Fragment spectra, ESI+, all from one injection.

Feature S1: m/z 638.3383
**s, >50%** 621.3113 [C33H51O7P2+ (loss of NH3)]
**m, 15-50%** 509.1857 [C25H35O7P2+] 565.2491 [C29H43O7P2+ (loss of C4H11N)] 638.3384 [C33H54NO7P2+ precursor]
**w, <15%** 215.1428 223.0518 [C11H12O3P+] 271.2059 [C19H27O+] 279.1143 [C15H20O3P+] 335.1778 397.0598 453.1234 [C21H27O7P2+]
Call: Tentative composition C33H54NO7P2+. Retention 4.7 min.
Chance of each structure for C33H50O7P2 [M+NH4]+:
  CC(C)(C)c1ccc(OP2OCC3(CO2)COP(=O)(Oc2ccc(C(C)(C)C)cc2C(C)(C)C)OC3)c(C(C)(C)C)c1 (39%)
  not listed (61%)

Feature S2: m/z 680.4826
**s, >50%** 663.4541 [C42H64O4P+ (loss of NH3)]
**m, 15-50%** 495.2670 [C30H40O4P+] 551.3292 [C34H48O4P+] 607.3928 [C38H56O4P+ (loss of C4H11N)] 680.4898
**w, <15%** 439.1981
Call: Likely Tris(2,4-di-tert-butylphenyl)phosphate, CC(C)(C)c1ccc(OP(=O)(Oc2ccc(C(C)(C)C)cc2C(C)(C)C)Oc2ccc(C(C)(C)C)cc2C(C)(C)C)c(C(C)(C)C)c1 (C42H63O4P, [M+NH4]+). Likely class: Organic phosphoric acids and derivatives. Retention 7.9 min.
Chance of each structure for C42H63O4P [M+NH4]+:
  Tris(2,4-di-tert-butylphenyl)phosphate, CC(C)(C)c1ccc(OP(=O)(Oc2ccc(C(C)(C)C)cc2C(C)(C)C)Oc2ccc(C(C)(C)C)cc2C(C)(C)C)c(C(C)(C)C)c1 (73%)
  tris(3,5-ditert-butylphenyl) phosphate, CC(C)(C)c1cc(OP(=O)(Oc2cc(C(C)(C)C)cc(C(C)(C)C)c2)Oc2cc(C(C)(C)C)cc(C(C)(C)C)c2)cc(C(C)(C)C)c1 (4%)
  not listed (23%)

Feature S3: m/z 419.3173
**s, >50%** 149.0228 [C8H5O3+] 419.3153 [C26H43O4+ precursor]
**m, 15-50%** 275.1623
**w, <15%** 57.0725 71.0870 85.1011 [C6H13+] 121.0282 127.1486 [C9H19+] 167.0329 293.1744 [C17H25O4+]
Call: [M+H]+ of C26H42O4; probably Diisononyl phthalate, CC(C)CCCCCCOC(=O)c1ccccc1C(=O)OCCCCCCC(C)C or a near isomer. Likely class: Benzene and substituted derivatives. Retention 4.9 min.
Chance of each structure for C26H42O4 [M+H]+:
  Diisononyl phthalate, CC(C)CCCCCCOC(=O)c1ccccc1C(=O)OCCCCCCC(C)C (76%)
  Bis(3,5,5-trimethylhexyl) phthalate, CC(CCOC(=O)c1ccccc1C(=O)OCCC(C)CC(C)(C)C)CC(C)(C)C (8%)
  not listed (16%)

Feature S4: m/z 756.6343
**s, >50%** 364.2934 365.2950 393.2984 [C24H41O4+] 615.5544 [C37H75O6+]
**m, 15-50%** 363.2899 [C23H39O3+] 392.2899 [C24H40O4+•] 394.2983 483.3700 [C28H51O6+] 551.5015 [C35H67O4+] 721.5920
**w, <15%** 469.3549 [C27H49O6+] 565.5149 614.5665 [C41H74O3+•] 721.6142
Call: Ion C44H86NO8+, likely [M+H]+ of C44H85NO8; structure open. This scan alone may not settle the call. Retention 7.6 min.

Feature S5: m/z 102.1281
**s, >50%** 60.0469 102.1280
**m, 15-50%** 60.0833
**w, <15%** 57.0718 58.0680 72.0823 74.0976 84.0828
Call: Tentative composition C6H16N+. Retention 8.8 min.

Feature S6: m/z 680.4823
**s, >50%** 663.4543 [C42H64O4P+ (loss of NH3)]
**m, 15-50%** 495.2675 [C30H40O4P+] 551.3300 [C34H48O4P+] 607.3933 [C38H56O4P+ (loss of C4H11N)] 680.4825 [C42H67NO4P+ precursor]
**w, <15%** 439.2043 [C26H32O4P+]
Call: Likely Tris(2,4-di-tert-butylphenyl)phosphate, CC(C)(C)c1ccc(OP(=O)(Oc2ccc(C(C)(C)C)cc2C(C)(C)C)Oc2ccc(C(C)(C)C)cc2C(C)(C)C)c(C(C)(C)C)c1 (C42H63O4P, [M+NH4]+). Likely class: Organic phosphoric acids and derivatives. Retention 7.7 min.
Chance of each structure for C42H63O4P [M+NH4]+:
  Tris(2,4-di-tert-butylphenyl)phosphate, CC(C)(C)c1ccc(OP(=O)(Oc2ccc(C(C)(C)C)cc2C(C)(C)C)Oc2ccc(C(C)(C)C)cc2C(C)(C)C)c(C(C)(C)C)c1 (73%)
  tris(3,5-ditert-butylphenyl) phosphate, CC(C)(C)c1cc(OP(=O)(Oc2cc(C(C)(C)C)cc(C(C)(C)C)c2)Oc2cc(C(C)(C)C)cc(C(C)(C)C)c2)cc(C(C)(C)C)c1 (4%)
  not listed (23%)

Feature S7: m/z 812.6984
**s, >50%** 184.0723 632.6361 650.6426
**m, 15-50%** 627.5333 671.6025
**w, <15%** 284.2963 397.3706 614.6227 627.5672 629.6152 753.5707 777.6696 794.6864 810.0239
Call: Mass differences fit H2O to 794.6864, C6H10O5 to 650.6426, C6H12O6 to 632.6361. Formula: undetermined. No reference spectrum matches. Retention 8.1 min.

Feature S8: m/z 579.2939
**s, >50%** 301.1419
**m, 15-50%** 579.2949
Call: Tentative composition C32H44NaO8+. This scan alone may not settle the call. Retention 8.6 min.

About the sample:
Organism or sample type: Homo sapiens
Genotype: non-targeting shRNA control
Material: HuH-7_Lok liver cell line cells
Medium: delipidated serum DMEM
Dose: 200 µM oleate for 24 h
Treatment: BSA-oleate
Strain: HuH-7_Lok
Project: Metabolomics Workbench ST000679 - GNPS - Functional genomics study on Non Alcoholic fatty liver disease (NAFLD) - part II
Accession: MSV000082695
